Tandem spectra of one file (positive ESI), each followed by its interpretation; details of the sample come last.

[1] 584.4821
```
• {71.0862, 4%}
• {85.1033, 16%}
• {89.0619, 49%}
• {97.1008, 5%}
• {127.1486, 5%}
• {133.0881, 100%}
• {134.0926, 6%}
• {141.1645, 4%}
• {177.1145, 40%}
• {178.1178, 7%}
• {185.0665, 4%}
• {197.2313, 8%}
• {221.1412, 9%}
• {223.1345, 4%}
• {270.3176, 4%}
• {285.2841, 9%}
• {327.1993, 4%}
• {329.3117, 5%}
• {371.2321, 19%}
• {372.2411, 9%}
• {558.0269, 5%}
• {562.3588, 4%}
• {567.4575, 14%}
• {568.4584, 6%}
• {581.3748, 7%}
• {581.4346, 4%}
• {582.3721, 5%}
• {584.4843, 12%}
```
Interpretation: Losses from the precursor: NH3 to 567.4575. Low-mass fragments fit 89.0619 C4H9O2+, 85.1033 C6H13+. Commonly read as 89.0619 (polyethylene glycol unit), though other structures fit. No confident formula. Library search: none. Observed at 473 s.

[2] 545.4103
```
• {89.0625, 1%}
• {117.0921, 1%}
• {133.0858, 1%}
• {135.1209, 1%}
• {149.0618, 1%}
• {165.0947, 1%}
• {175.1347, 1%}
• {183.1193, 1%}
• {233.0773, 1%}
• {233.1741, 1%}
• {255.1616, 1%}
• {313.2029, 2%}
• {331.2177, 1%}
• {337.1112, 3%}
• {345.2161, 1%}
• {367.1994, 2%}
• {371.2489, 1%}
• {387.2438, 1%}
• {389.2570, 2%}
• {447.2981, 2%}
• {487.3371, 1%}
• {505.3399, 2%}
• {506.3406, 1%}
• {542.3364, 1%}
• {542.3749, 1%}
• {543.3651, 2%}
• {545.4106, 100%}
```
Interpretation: Ion formula probably C28H58NaO8+. This ion alone may not settle the call. Observed at 477 s.

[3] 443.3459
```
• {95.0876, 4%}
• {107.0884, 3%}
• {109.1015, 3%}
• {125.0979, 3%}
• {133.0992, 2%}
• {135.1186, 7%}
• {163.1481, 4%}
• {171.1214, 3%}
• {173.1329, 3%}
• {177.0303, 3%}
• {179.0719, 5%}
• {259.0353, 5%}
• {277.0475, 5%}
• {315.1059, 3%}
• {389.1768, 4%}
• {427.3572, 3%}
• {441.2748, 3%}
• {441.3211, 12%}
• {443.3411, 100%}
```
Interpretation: Low-mass fragments fit 135.1186 C10H15+, 95.0876 C7H11+. No confident formula. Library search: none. Observed at 483 s.

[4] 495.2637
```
• {89.0647, 5%}
• {101.0615, 3%}
• {105.0350, 2%} "C7H5O+"
• {119.0889, 3%}
• {121.1019, 2%} "C9H13+"
• {133.0889, 4%}
• {145.1038, 2%}
• {149.1350, 3%} "C11H17+"
• {180.9962, 2%}
• {184.0725, 2%}
• {188.0690, 3%}
• {251.0447, 5%}
• {307.1153, 8%}
• {308.1185, 2%}
• {363.1775, 14%}
• {364.1816, 4%}
• {383.1320, 9%}
• {419.2423, 2%}
• {439.2010, 36%} "C26H32O4P+ loss of C4H8"
• {440.2086, 7%}
• {441.2184, 14%} "C26H34O4P+ loss of C4H6"
• {492.3458, 2%}
• {493.2448, 3%}
• {493.3362, 33%}
• {495.2639, 100%} "precursor"
```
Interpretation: Likely formula C30H39O4P ([M+H]+, ion C30H40O4P+). A better scan would help confirm this. Observed at 484 s.
Candidates for C30H39O4P [M+H]+, with the chance of each: tris(4-tert-butylphenyl) phosphate, CC(C)(C)c1ccc(OP(=O)(Oc2ccc(C(C)(C)C)cc2)Oc2ccc(C(C)(C)C)cc2)cc1: 33%; tris[4-(2-methylpropyl)phenyl] phosphate, CC(C)Cc1ccc(OP(=O)(Oc2ccc(CC(C)C)cc2)Oc2ccc(CC(C)C)cc2)cc1: 10%; none of these: 57%

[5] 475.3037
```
• {89.0242, 3%}
• {113.0250, 3%}
• {139.0041, 2%}
• {145.0880, 2%}
• {147.1195, 3%}
• {185.0122, 3%}
• {251.0500, 87%}
• {252.0524, 10%}
• {269.0642, 2%}
• {307.1129, 94%} "C16H20O4P+"
• {308.1158, 21%}
• {309.1222, 3%}
• {363.1769, 100%} "C20H28O4P+"
• {364.1796, 22%}
• {365.1832, 2%}
• {419.2416, 12%}
• {420.2443, 3%}
• {472.3375, 5%}
• {473.3357, 3%}
```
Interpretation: [M+H]+ of C28H43O4P; best candidate, uncertain: bis(2,4-ditert-butylphenyl) hydrogen phosphate, CC(C)(C)c1ccc(OP(=O)(O)Oc2ccc(C(C)(C)C)cc2C(C)(C)C)c(C(C)(C)C)c1. Class: Organic phosphoric acids and derivatives. A better scan would help confirm this. Observed at 486 s.
Candidates for C28H43O4P [M+H]+, with the chance of each: bis(2,4-ditert-butylphenyl) hydrogen phosphate, CC(C)(C)c1ccc(OP(=O)(O)Oc2ccc(C(C)(C)C)cc2C(C)(C)C)c(C(C)(C)C)c1: 51%; none of these: 49%

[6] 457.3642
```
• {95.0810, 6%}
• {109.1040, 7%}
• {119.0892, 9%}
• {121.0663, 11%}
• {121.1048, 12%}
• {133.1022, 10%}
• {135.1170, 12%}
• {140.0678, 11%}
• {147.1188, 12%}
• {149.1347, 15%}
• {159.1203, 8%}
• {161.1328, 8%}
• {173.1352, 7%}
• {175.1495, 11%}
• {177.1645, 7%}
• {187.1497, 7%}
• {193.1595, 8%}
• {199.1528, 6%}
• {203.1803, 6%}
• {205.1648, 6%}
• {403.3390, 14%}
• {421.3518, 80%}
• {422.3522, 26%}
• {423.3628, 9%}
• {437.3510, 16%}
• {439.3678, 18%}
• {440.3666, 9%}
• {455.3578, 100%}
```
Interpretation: Ion formula probably C30H47O3+. What was isolated is the M+2 isotope of that ion. Observed at 486 s.

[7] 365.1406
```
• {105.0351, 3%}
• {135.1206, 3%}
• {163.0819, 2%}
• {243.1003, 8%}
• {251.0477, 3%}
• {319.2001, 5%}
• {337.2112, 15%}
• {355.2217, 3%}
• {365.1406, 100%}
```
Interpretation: Ion formula C20H22NaO5+; adduct and structure open. A better scan would help confirm this. Observed at 487 s.

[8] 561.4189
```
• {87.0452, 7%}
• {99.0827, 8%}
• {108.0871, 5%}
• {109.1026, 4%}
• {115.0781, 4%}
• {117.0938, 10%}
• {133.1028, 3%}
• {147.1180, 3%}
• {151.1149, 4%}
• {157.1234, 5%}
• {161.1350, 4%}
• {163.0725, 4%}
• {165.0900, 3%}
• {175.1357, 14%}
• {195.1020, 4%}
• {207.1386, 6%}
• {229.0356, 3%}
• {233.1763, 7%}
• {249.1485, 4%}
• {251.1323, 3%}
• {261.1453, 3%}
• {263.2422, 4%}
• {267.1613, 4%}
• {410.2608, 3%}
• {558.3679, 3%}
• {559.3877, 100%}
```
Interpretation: Low-mass fragments fit 99.0827 C6H11O+, 87.0452 C4H7O2+. No confident formula. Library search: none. Observed at 489 s.

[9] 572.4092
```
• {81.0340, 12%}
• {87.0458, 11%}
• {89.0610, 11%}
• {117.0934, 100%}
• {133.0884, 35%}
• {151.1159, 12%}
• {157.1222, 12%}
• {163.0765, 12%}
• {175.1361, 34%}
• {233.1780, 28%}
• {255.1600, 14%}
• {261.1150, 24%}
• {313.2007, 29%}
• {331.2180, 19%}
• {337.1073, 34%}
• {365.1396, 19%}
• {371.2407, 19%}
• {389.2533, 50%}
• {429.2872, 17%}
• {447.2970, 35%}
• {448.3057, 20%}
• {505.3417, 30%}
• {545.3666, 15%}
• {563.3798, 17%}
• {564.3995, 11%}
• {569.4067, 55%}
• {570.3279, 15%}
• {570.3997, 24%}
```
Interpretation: Low-mass fragments fit 117.0934 C6H13O2+, 89.0610 C4H9O2+, 87.0458 C4H7O2+. No confident formula. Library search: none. Observed at 489 s.

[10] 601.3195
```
• {177.0316, 2%}
• {179.0699, 11%}
• {180.0738, 1%}
• {197.0815, 1%}
• {215.0468, 1%}
• {241.0271, 1%}
• {259.0375, 14%}
• {260.0406, 1%}
• {315.1009, 36%}
• {316.1043, 5%}
• {369.1112, 1%}
• {371.1270, 1%}
• {397.1064, 1%}
• {415.1186, 1%}
• {427.1925, 1%}
• {443.1869, 3%}
• {445.1998, 2%}
• {471.1823, 9%} "C20H33NaO9P+"
• {472.1878, 2%}
• {489.1926, 1%} "C20H35NaO10P+"
• {499.2492, 9%}
• {500.2525, 2%}
• {501.2649, 4%}
• {527.2451, 14%} "C24H41NaO9P+ loss of C4H10O"
• {528.2470, 3%}
• {545.2551, 15%} "C24H43NaO10P+ loss of C4H8"
• {546.2596, 5%}
• {601.3198, 100%} "precursor"
```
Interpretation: Likely formula C28H51O10P ([M+Na]+, ion C28H51NaO10P+). A better scan would help confirm this. Observed at 493 s.

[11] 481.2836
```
• {109.1045, 2%}
• {121.1031, 3%} "C9H13+"
• {147.1193, 2%} "C11H15+"
• {167.0693, 4%}
• {207.1032, 11%}
• {221.1189, 2%}
• {425.2196, 12%} "C28H29N2O2+ loss of C4H8"
• {426.2268, 4%}
• {444.3572, 2%}
• {479.3472, 5%}
• {481.2852, 100%} "precursor"
```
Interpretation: Ion formula probably C32H37N2O2+. A better scan would help confirm this. Observed at 495 s.
Candidates for C32H36N2O2 [M+H]+, with the chance of each: 4-[4-(4-butoxyanilino)phenyl]-N-(4-butoxyphenyl)aniline, CCCCOc1ccc(Nc2ccc(-c3ccc(Nc4ccc(OCCCC)cc4)cc3)cc2)cc1: 6%; CCCCn1c2cc3c(=O)c4c(C)cc(C)cc4n(CCCC)c3cc2c(=O)c2c(C)cc(C)cc21: 5%; 2,5,9-tributyl-12H-quinolino[2,3-b]acridine-7,14-dione, CCCCc1ccc2[nH]c3cc4c(=O)c5cc(CCCC)ccc5n(CCCC)c4cc3c(=O)c2c1: 3%; none of these: 86%

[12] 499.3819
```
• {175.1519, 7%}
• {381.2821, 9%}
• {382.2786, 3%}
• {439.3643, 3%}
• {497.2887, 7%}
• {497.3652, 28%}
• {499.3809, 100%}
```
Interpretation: Ion formula probably C30H52NaO4+. A better scan would help confirm this. Observed at 500 s.

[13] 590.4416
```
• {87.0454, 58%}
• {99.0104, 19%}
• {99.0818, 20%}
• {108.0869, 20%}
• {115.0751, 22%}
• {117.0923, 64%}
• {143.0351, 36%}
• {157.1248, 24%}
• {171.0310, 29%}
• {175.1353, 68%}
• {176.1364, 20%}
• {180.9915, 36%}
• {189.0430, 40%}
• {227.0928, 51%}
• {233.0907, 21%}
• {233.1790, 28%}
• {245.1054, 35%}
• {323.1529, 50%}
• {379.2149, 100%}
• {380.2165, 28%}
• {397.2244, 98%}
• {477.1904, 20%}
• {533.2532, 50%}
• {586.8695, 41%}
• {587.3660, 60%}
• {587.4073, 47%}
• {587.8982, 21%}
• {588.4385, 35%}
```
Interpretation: Low-mass fragments fit 157.1248 C9H17O2+, 87.0454 C4H7O2+. Formula candidates: C35H60NO6+ (64% of fragment height). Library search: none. Observed at 502 s.

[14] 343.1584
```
• {105.0353, 100%} "C7H5O+"
• {106.0366, 5%}
• {163.0777, 84%} "C10H11O2+"
• {164.0805, 11%}
```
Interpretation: [M+H]+ of C20H22O5; best candidate, uncertain: Di(propylene glycol) dibenzoate, CC(COCC(C)OC(=O)c1ccccc1)OC(=O)c1ccccc1. Class: Benzene and substituted derivatives. Observed at 503 s.
Candidates for C20H22O5 [M+H]+, with the chance of each: Di(propylene glycol) dibenzoate, CC(COCC(C)OC(=O)c1ccccc1)OC(=O)c1ccccc1: 61%; 2-(2-benzoyloxypropoxy)propyl benzoate, CC(COC(=O)c1ccccc1)OCC(C)OC(=O)c1ccccc1: 11%; 3-(3-benzoyloxypropoxy)propyl benzoate, O=C(OCCCOCCCOC(=O)c1ccccc1)c1ccccc1: 10%; 2-(1-benzoyloxypropan-2-yloxy)propyl benzoate, CC(COC(=O)c1ccccc1)OC(C)COC(=O)c1ccccc1: 9%; none of these: 9%

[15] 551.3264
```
• {85.1022, 1%} "C6H13+"
• {125.0001, 1%}
• {133.0876, 1%}
• {139.0056, 1%}
• {157.0166, 1%}
• {275.0856, 1%}
• {331.2135, 1%}
• {393.1965, 2%} "C24H26FN2O2+"
• {421.1809, 1%} "C26H26FO4+"
• {449.2571, 7%}
• {450.2567, 2%}
• {451.2722, 4%}
• {452.2740, 1%}
• {477.2507, 8%} "C30H34FO4+ loss of C3H10N2"
• {478.2540, 2%}
• {493.2464, 2%} "C29H34FN2O4+ loss of C4H10"
• {495.2633, 4%} "C29H36FN2O4+ loss of C4H8"
• {496.2692, 1%}
• {549.2098, 1%}
• {549.3105, 11%}
• {551.3261, 100%} "precursor"
```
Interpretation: Ion formula probably C33H44FN2O4+. A better scan would help confirm this. Observed at 505 s.
Candidates for C33H43FN2O4 [M+H]+, with the chance of each: Cc1nc2c(cc(C3CCC(C)(C)CC3)n2C)c(-c2cc(F)c3c(c2C)CCCO3)c1C(OC(C)(C)C)C(=O)O: 27%; none of these: 73%

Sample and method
Sample origin: Homo sapiens
Mass spectrometer: maXis
Preparation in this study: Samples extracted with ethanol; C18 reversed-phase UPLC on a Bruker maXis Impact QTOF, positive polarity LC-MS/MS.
Material: feces
Clinical group: healthy late preterm infant
Method: C18 RP-UPLC maXis Impact positive mode
